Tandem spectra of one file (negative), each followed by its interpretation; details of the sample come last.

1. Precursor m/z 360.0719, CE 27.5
#1 '78.9591': 7.20 O3P- metaphosphate
#2 '107.0365': 4.90 C4H3N4-
#3 '110.9854': 5.20 CH4O4P-
#4 '134.0475': 100.00 C5H4N5- deprotonated adenine
#5 '135.0521': 2.00
#6 '225.0169': 5.90 C6H10O7P- from *C1OC(COP(=O)(O)OC)C(O)C1O
#7 '360.0716': 7.30 C11H15N5O7P- precursor
Annotation: Likely COP(=O)(O)OCC1OC(n2cnc3c(N)ncnc32)C(O)C1O (C11H16N5O7P, [M-H]-).
Structure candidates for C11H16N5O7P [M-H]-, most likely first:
- 71% COP(=O)(O)OCC1OC(n2cnc3c(N)ncnc32)C(O)C1O
- 3% COP(=O)(O)OC1C(CO)OC(n2cnc3c(N)ncnc32)C1O
- 26% something else

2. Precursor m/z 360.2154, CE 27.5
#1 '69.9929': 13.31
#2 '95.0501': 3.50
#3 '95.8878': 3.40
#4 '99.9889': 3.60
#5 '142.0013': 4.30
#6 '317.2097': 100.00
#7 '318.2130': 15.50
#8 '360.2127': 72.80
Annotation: Losses from the precursor: HNCO to 317.2097.

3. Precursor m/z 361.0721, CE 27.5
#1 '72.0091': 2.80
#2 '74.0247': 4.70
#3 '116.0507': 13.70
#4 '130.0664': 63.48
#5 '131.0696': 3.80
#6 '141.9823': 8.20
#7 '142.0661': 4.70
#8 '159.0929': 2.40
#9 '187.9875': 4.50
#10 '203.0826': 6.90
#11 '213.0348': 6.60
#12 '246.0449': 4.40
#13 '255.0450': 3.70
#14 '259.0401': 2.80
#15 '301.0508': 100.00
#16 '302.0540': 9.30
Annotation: Losses from the precursor: C2H4O2 to 301.0508. Fragments with one fitting formula: 130.0664 C9H8N-, 116.0507 C8H6N-.

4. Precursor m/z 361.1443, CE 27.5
#1 '58.0298': 11.40 C2H4NO-
#2 '59.0139': 13.90 C2H3O2-
#3 '74.0248': 27.00 C2H4NO2-
#4 '82.0301': 10.60 C4H4NO-
#5 '96.0457': 13.31 C5H6NO-
#6 '97.0409': 16.30 C4H5N2O-
#7 '98.0248': 12.90 C4H4NO2-
#8 '99.0565': 24.10 C4H7N2O-
#9 '108.0458': 17.20 C6H6NO-
#10 '110.0249': 4.80 C5H4NO2-
#11 '112.0408': 13.79 C5H6NO2-
#12 '112.0770': 12.70 C6H10NO-
#13 '113.0360': 11.20 C4H5N2O2-
#14 '122.0612': 6.40 C7H8NO-
#15 '124.0404': 12.50 C6H6NO2-
#16 '125.0485': 7.00
#17 '126.0566': 11.10 C6H8NO2-
#18 '127.0516': 22.20 C5H7N2O2-
#19 '133.0695': 30.81 C6H13OS-
#20 '137.0720': 6.50 C7H9N2O-
#21 '140.0719': 27.39 C7H10NO2-
#22 '152.0354': 8.90 C7H6NO3-
#23 '155.0830': 43.31 C7H11N2O2-
#24 '165.0672': 25.10 C8H9N2O2-
#25 '183.0777': 69.92 C8H11N2O3-
#26 '196.0256': 11.40 C8H6NO5-
#27 '227.0676': 100.00 C9H11N2O5-
#28 '361.1410': 19.70 C15H25N2O6S- precursor
Annotation: Likely formula C15H26N2O6S ([M-H]-, ion C15H25N2O6S-).

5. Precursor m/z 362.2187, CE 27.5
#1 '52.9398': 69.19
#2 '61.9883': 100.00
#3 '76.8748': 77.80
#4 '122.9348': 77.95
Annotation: Best ion formula, uncertain: C17H32NO7-.

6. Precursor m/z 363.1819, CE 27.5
#1 '57.0345': 3.70 C3H5O-
#2 '59.0138': 2.40
#3 '69.0520': 1.70
#4 '69.0562': 4.50
#5 '78.9593': 1.40
#6 '83.0503': 13.79 C5H7O-
#7 '96.9601': 1.80
#8 '97.0297': 10.30 C5H5O2-
#9 '97.0660': 10.50 C6H9O-
#10 '99.0450': 5.80 C5H7O2-
#11 '123.0820': 1.40
#12 '149.0979': 1.70
#13 '173.1336': 4.60 C13H17-
#14 '197.1353': 1.40
#15 '201.1292': 2.20
#16 '203.1443': 7.50 C14H19O-
#17 '239.1806': 2.40
#18 '257.1917': 4.40 C18H25O-
#19 '268.0381': 5.60
#20 '269.0409': 1.60
#21 '273.1864': 13.40 C18H25O2-
#22 '275.2029': 1.80
#23 '283.0611': 2.20
#24 '301.1817': 6.50 C19H25O3-
#25 '319.1917': 60.79 C19H27O4-
#26 '320.1949': 6.30
#27 '348.0388': 2.50
#28 '363.1817': 100.00 C20H27O6- precursor
Annotation: [M-H]- of C20H28O6; probably Andrographic acid, C=C1CCC2C(C)(CO)C(O)CCC2(C)C1C=CC(=CC(=O)O)C(=O)O or a near isomer.
Structure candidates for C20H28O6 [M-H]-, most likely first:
- 39% Andrographic acid, C=C1CCC2C(C)(CO)C(O)CCC2(C)C1C=CC(=CC(=O)O)C(=O)O
- 61% something else

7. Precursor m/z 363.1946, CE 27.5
#1 '69.9025': 17.60
#2 '142.8634': 17.50
#3 '185.1188': 23.30 C10H17O3-
#4 '219.8947': 20.30
#5 '309.2061': 20.70
#6 '327.2171': 100.00 C18H31O5-
Annotation: Best ion formula, uncertain: C18H32ClO5-.

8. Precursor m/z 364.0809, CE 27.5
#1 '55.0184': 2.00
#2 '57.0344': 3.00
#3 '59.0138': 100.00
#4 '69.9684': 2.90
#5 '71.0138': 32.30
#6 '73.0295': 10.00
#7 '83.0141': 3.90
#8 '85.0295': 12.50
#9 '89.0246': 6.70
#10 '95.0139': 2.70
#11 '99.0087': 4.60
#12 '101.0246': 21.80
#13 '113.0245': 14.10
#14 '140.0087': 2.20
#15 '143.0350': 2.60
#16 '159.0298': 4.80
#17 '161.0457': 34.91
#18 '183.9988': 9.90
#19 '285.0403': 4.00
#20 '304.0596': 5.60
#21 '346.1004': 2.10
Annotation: Ranked ion formulas (unconfirmed): C13H19NO9P- (score 0.68, explains 88%). Top candidate: [M-H]- of C13H20NO9P. If C13H19NO9P-: assigned ions: 304.0596 C11H15NO7P-, 161.0457 C6H9O5-, 159.0298 C6H7O5-, 113.0245 C5H5O3-, 101.0246 C4H5O3-, 99.0087 C4H3O3-, 89.0246 C3H5O3-, 85.0295 C4H5O2-, 73.0295 C3H5O2-, 71.0138 C3H3O2-, 59.0138 C2H3O2-.

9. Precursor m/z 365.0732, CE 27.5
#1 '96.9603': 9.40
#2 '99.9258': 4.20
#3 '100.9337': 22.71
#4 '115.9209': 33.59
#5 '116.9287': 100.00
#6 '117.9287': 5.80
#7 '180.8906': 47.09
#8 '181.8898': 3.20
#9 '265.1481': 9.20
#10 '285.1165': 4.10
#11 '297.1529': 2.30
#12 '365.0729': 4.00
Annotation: Reads as inorganic or metal-containing ion.

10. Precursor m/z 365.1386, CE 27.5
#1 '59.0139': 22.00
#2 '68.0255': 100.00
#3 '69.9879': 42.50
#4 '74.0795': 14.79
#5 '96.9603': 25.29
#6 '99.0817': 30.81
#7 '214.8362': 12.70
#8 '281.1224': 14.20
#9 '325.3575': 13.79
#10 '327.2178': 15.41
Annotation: Fragments with one fitting formula: 99.0817 C6H11O-, 68.0255 C2H2N3-, 59.0139 C2H3O2-.

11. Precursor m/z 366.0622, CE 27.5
#1 '65.9986': 20.50 C3NO-
#2 '85.0296': 4.00
#3 '123.0329': 6.40
#4 '134.0249': 6.80 C7H4NO2-
#5 '135.0328': 5.40
#6 '136.0042': 4.90
#7 '146.0248': 11.20
#8 '151.0276': 5.90
#9 '162.0196': 7.00
#10 '171.0450': 7.60 C11H7O2-
#11 '175.9989': 15.50
#12 '190.0145': 15.91
#13 '203.0223': 5.40
#14 '242.0825': 43.70
#15 '252.0669': 12.10 C15H10NO3-
#16 '261.9995': 6.80
#17 '266.0820': 7.30 C16H12NO3-
#18 '268.0628': 5.60 C15H10NO4-
#19 '270.0773': 100.00
#20 '271.0802': 6.80
#21 '280.0617': 54.79 C16H10NO4-
#22 '281.0649': 4.40
#23 '294.0774': 78.61 C17H12NO4-
#24 '295.0797': 6.30
#25 '296.0563': 26.49 C16H10NO5-
#26 '322.0717': 7.70 C18H12NO5-
#27 '338.0676': 14.90 C18H12NO6-
#28 '366.0617': 84.28 C19H12NO7- precursor
Annotation: Likely formula C19H13NO7 ([M-H]-, ion C19H12NO7-).
Structure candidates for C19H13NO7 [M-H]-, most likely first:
- 6% ekatetrone, NC(=O)CC1OC(=O)Cc2cc3c(c(O)c21)C(=O)c1c(O)cccc1C3=O
- 4% O=c1cc(O)cc(Cc2cc3cc4cc(O)cc(O)c4c(O)c3c(O)n2)o1
- 90% something else

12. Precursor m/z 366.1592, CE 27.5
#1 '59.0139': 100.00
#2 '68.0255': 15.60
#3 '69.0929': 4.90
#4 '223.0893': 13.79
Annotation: Fragments with one fitting formula: 68.0255 C2H2N3-, 59.0139 C2H3O2-. Ranked ion formulas (unconfirmed): C18H25ClN3O3- (score 0.26, explains 81%).

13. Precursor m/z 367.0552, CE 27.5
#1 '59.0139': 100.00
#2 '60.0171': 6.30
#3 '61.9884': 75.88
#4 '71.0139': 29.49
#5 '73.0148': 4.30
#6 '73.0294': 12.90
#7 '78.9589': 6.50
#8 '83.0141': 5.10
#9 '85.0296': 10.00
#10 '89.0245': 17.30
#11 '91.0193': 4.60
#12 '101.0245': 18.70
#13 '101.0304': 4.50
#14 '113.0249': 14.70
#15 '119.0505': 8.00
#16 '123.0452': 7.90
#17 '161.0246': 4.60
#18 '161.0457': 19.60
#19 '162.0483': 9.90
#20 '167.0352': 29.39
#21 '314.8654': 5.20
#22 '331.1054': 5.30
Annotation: Ranked ion formulas (unconfirmed): C11H16N2O10P- (score 0.71, explains 91%). If C11H16N2O10P-: peaks explained: 167.0352 C8H7O4-, 161.0457 C6H9O5-, 161.0246 C9H5O3-, 123.0452 C7H7O2-, 119.0505 C8H7O-, 113.0249 C5H5O3-, 101.0245 C4H5O3-, 89.0245 C3H5O3-, 85.0296 C4H5O2-, 83.0141 C4H3O2-, 78.9589 O3P-, 73.0294 C3H5O2-, 71.0139 C3H3O2-, 59.0139 C2H3O2-.

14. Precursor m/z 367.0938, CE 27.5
#1 '65.9985': 6.60 C3NO-
#2 '92.0144': 9.20
#3 '94.0299': 4.50 C5H4NO-
#4 '120.0091': 3.30
#5 '132.0092': 5.90
#6 '135.0207': 2.70
#7 '152.0355': 43.19 C7H6NO3-
#8 '160.0043': 24.40
#9 '171.0453': 3.30 C11H7O2-
#10 '178.0144': 3.70
#11 '187.9992': 10.50
#12 '188.9940': 16.89
#13 '192.0310': 2.30 C9H6NO4-
#14 '193.0656': 2.40 C14H9O-
#15 '194.0617': 3.30 C13H8NO-
#16 '195.0412': 32.01 C8H7N2O4-
#17 '220.0254': 22.80 C10H6NO5-
#18 '220.0770': 4.50 C15H10NO-
#19 '221.0203': 26.71 C9H5N2O5-
#20 '254.0829': 4.60 C15H12NO3-
#21 '263.0307': 7.90 C11H7N2O6-
#22 '264.0669': 3.90 C16H10NO3-
#23 '280.0615': 3.50 C16H10NO4-
#24 '282.0779': 5.60 C16H12NO4-
#25 '285.0407': 2.60 C15H9O6-
#26 '296.0923': 4.80 C17H14NO4-
#27 '324.0878': 28.71 C18H14NO5-
#28 '367.0938': 100.00 C19H15N2O6- precursor
Annotation: Best ion formula, uncertain: C19H15N2O6-.

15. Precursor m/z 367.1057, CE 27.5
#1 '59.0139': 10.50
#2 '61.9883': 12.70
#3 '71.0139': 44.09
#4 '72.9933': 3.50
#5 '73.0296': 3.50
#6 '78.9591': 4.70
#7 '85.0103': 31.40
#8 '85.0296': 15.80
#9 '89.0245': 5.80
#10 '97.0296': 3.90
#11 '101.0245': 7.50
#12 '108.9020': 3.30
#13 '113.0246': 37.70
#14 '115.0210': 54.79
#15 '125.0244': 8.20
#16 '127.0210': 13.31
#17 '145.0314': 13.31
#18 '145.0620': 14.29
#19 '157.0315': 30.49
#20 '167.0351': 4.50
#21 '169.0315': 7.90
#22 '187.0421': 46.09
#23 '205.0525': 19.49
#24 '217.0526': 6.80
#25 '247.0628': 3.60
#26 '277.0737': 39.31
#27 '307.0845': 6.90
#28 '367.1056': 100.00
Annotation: Losses from the precursor: C2H4O2 to 307.0845, C6H10O5 to 205.0525, C6H12O6 to 187.0421. Fragments with one fitting formula: 145.0620 C5H9N2O3-, 125.0244 C6H5O3-, 113.0246 C5H5O3-, 101.0245 C4H5O3-, 97.0296 C5H5O2-, 89.0245 C3H5O3-, 85.0296 C4H5O2-, 73.0296 C3H5O2-, 72.9933 C2HO3-, 71.0139 C3H3O2-, 59.0139 C2H3O2-.

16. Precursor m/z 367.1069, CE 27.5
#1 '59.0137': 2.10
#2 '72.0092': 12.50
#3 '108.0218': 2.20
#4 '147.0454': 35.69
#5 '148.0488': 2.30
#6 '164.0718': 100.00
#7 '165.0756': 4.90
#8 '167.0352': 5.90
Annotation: Ranked ion formulas (unconfirmed): C16H20N2O6P- (score 0.61, explains 93%); C17H20ClN2O5- (score 0.13, explains 93%). Top candidate: [M-H]- of C16H21N2O6P. If C16H20N2O6P-: main product ions: 164.0718 C9H10NO2-, 147.0454 C9H7O2-, 72.0092 C2H2NO2-.

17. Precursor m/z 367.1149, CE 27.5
#1 '59.0138': 24.69 C2H3O2-
#2 '71.0140': 6.40 C3H3O2-
#3 '89.0246': 6.20 C3H5O3-
#4 '91.0192': 12.90
#5 '101.0247': 8.70 C4H5O3-
#6 '108.0219': 42.31 C6H4O2-•
#7 '109.0294': 13.40 C6H5O2-
#8 '112.0770': 9.00 C6H10NO-
#9 '119.0505': 9.00 C8H7O-
#10 '123.0454': 58.89 C7H7O2-
#11 '128.0719': 34.91 C6H10NO2-
#12 '145.0988': 8.30 C6H13N2O2-
#13 '156.0673': 6.00 C7H10NO3-
#14 '164.0355': 46.41 C8H6NO3-
#15 '167.0352': 100.00 C8H7O4-
#16 '171.0784': 17.90 C7H11N2O3-
#17 '173.0933': 25.29 C7H13N2O3-
#18 '178.0512': 36.89 C9H8NO3-
#19 '199.0726': 49.19 C8H11N2O4-
#20 '209.0458': 7.50 C10H9O5-
#21 '251.1399': 8.00 C13H19N2O3-
#22 '263.1040': 18.60 C13H15N2O4-
#23 '264.1112': 48.51 C13H16N2O4-•
#24 '279.1336': 9.70
#25 '295.1300': 56.98 C14H19N2O5-
#26 '323.1245': 75.59 C15H19N2O6-
#27 '324.1281': 9.10
#28 '331.1038': 10.50
Annotation: Best ion formula, uncertain: C16H19N2O8-.

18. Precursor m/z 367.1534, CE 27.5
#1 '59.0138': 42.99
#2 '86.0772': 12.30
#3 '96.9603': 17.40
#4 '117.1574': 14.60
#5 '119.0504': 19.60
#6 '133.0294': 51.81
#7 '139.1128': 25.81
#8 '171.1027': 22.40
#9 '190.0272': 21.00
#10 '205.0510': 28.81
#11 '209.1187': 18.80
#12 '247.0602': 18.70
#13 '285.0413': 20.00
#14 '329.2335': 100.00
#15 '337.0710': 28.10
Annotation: Fragments with one fitting formula: 171.1027 C9H15O3-, 139.1128 C9H15O-, 59.0138 C2H3O2-.

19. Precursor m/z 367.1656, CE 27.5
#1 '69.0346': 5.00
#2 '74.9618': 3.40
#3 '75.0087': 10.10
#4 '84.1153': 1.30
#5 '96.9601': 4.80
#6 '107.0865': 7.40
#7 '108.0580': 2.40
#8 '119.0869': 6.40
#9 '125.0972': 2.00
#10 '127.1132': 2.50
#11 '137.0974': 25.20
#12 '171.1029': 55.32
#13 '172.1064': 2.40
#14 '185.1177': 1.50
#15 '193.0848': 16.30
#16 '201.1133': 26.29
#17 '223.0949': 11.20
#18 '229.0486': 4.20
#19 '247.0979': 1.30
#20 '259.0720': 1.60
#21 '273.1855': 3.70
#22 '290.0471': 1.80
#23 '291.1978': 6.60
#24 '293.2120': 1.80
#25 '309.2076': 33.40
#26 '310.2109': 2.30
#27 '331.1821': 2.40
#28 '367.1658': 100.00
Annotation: Fragments with one fitting formula: 171.1029 C9H15O3-, 137.0974 C9H13O-, 119.0869 C9H11-, 107.0865 C8H11-, 75.0087 C2H3O3-, 69.0346 C4H5O-.

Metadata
Organism listed for the study: Scutellaria barbata
Acquired on: Q Exactive
Study: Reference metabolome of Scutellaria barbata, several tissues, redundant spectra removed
